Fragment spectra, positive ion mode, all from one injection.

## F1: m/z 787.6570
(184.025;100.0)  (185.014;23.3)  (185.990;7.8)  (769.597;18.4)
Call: Tentative composition C45H90N2O6P+. What was isolated is the M+2 isotope of that ion. Elutes at 22.1 min.

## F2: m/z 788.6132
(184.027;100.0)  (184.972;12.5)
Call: Tentative composition C44H87NO8P+. Elutes at 22.1 min.

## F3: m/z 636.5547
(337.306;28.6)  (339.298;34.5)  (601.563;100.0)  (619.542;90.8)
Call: Tentative composition C39H74NO5+. A better scan would help confirm this. Some main peaks are unassigned, so the spectrum may be mixed. Elutes at 22.2 min.

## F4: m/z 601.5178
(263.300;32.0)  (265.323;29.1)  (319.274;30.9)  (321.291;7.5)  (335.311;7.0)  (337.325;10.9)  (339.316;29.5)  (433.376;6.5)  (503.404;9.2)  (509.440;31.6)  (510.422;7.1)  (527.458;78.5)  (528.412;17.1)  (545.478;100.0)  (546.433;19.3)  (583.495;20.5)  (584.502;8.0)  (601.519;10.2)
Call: Tentative composition C39H69O4+. Some main peaks are unassigned, so the spectrum may be mixed. Elutes at 22.2 min.

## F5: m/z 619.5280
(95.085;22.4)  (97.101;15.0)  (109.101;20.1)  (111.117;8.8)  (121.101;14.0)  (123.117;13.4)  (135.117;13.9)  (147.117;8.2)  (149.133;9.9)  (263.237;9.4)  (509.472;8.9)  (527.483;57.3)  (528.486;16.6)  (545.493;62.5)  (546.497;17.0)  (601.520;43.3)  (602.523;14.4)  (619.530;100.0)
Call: Tentative composition C39H71O5+. Elutes at 22.3 min.
Annotated peaks: 95.085: C7H11+ | 97.101: C7H13+ | 109.101: C8H13+ | 111.117: C8H15+ | 121.101: C9H13+ | 123.117: C9H15+ | 135.117: C10H15+ | 147.117: C11H15+ | 149.133: C11H17+ | 263.237: C18H31O+ | 509.472: C36H61O+ (loss of C3H10O4) | 527.483: C36H63O2+ (loss of C3H8O3) | 545.493: C36H65O3+ (loss of C3H6O2) | 601.520: C39H69O4+ (loss of H2O) | 619.530: precursor

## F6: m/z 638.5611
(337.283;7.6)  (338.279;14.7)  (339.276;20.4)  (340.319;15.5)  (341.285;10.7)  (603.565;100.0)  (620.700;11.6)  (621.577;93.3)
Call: Tentative composition C39H74NO5+. What was isolated is the M+2 isotope of that ion. Elutes at 22.3 min.

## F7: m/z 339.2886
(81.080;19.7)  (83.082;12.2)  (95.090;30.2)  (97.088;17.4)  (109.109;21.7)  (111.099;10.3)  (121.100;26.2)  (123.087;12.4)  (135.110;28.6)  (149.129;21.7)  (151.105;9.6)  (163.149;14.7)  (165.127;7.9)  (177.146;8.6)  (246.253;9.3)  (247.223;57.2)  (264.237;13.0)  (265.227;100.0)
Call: Tentative composition C21H39O3+. Some main peaks are unassigned, so the spectrum may be mixed. Elutes at 22.3 min.

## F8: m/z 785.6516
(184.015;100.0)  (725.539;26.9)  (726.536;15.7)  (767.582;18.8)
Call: Tentative composition C45H90N2O6P+. Elutes at 22.3 min.
Annotated peaks: 184.015: C7H7NO3P+

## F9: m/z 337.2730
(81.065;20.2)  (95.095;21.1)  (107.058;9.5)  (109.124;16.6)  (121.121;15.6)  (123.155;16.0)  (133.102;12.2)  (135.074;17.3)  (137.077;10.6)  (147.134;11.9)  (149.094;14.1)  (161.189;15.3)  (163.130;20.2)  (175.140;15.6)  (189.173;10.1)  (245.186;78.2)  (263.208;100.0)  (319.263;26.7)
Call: Tentative composition C21H37O3+. Some main peaks are unassigned, so the spectrum may be mixed. Elutes at 22.3 min.

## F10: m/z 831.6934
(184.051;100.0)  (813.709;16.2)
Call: C47H96N2O7P+; most likely C47H95N2O7P as [M+H]+. No structure assigned. A better scan would help confirm this. Elutes at 22.4 min.

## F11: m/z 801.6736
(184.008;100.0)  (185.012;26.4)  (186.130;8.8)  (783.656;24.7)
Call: Probably SM 41:2;O2, C46H91N2O6P, as [M+H]+. What was isolated is the M+2 isotope of that ion. Elutes at 22.4 min.

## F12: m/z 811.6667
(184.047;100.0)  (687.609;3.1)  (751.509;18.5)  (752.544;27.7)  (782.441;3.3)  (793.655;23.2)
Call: Tentative composition C47H92N2O6P+. A better scan would help confirm this. Elutes at 22.4 min.

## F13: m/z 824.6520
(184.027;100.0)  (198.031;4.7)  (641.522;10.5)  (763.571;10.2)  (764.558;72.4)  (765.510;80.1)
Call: Composition C48H91NO7P+; not identified further. A better scan would help confirm this. Some main peaks are unassigned, so the spectrum may be mixed. Elutes at 22.4 min.

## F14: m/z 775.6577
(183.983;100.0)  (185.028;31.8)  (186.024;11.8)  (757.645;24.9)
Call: Tentative composition C44H90N2O6P+. What was isolated is the M+2 isotope of that ion. Elutes at 22.5 min.

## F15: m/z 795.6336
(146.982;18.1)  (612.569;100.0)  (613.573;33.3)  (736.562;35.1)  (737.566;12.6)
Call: C44H89N2NaO6P+; most likely C44H89N2O6P as [M+Na]+. No structure assigned. Likely class: Sphingolipids. Elutes at 22.5 min.
Annotated peaks: 146.982: C2H5NaO4P+ | 736.562: C41H80NNaO6P+ (loss of C3H9N)

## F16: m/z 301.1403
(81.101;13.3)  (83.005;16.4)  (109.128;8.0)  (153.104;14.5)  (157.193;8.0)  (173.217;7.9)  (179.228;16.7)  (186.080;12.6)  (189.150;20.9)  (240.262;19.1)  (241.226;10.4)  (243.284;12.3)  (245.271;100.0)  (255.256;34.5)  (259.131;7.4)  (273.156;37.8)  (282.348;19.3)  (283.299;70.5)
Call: Tentative composition C16H22NaO4+. A better scan would help confirm this. Elutes at 22.5 min.

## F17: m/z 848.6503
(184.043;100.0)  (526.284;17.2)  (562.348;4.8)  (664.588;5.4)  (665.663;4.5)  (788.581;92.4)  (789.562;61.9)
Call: Tentative composition C50H91NO7P+. A better scan would help confirm this. Elutes at 22.5 min.

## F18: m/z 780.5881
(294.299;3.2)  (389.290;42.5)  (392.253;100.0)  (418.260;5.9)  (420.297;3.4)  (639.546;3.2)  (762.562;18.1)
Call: Composition C45H83NO7P+; not identified further. A better scan would help confirm this. Elutes at 22.6 min.

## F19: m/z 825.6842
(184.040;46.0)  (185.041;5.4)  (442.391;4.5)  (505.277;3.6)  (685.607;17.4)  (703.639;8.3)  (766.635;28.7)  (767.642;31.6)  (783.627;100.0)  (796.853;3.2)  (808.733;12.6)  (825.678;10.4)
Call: Composition C48H94N2O6P+; not identified further. A better scan would help confirm this. Elutes at 22.6 min.

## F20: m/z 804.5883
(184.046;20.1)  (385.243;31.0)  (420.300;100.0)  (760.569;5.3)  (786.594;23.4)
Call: Composition C47H83NO7P+; not identified further. Likely class: Glycerophospholipids. A better scan would help confirm this. Elutes at 22.6 min.

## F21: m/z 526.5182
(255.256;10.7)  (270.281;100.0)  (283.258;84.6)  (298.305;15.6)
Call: Composition C33H68NO3+; not identified further. A better scan would help confirm this. Elutes at 22.7 min.

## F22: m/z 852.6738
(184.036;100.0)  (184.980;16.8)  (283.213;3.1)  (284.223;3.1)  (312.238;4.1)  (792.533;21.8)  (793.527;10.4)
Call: Tentatively the lipid PC O-42:5 (C50H92NO7P, [M+H]+). What was isolated is the M+2 isotope of that ion. Elutes at 22.7 min.

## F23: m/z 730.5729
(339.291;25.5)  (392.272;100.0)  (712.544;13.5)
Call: Tentative composition C41H81NO7P+. A better scan would help confirm this. Elutes at 22.8 min.
Annotated peaks: 339.291: C24H37N+•

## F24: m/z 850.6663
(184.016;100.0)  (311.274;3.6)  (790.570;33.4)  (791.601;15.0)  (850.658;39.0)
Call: Probably PC O-42:5, C50H92NO7P, as [M+H]+. A better scan would help confirm this. Elutes at 22.8 min.
Annotated peaks: 184.016: C7H7NO3P+ | 850.658: precursor

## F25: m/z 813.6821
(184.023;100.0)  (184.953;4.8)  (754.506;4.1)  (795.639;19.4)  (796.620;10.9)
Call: Composition C47H94N2O6P+; not identified further. A better scan would help confirm this. Elutes at 22.9 min.

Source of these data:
Organism or sample type: Homo sapiens
Study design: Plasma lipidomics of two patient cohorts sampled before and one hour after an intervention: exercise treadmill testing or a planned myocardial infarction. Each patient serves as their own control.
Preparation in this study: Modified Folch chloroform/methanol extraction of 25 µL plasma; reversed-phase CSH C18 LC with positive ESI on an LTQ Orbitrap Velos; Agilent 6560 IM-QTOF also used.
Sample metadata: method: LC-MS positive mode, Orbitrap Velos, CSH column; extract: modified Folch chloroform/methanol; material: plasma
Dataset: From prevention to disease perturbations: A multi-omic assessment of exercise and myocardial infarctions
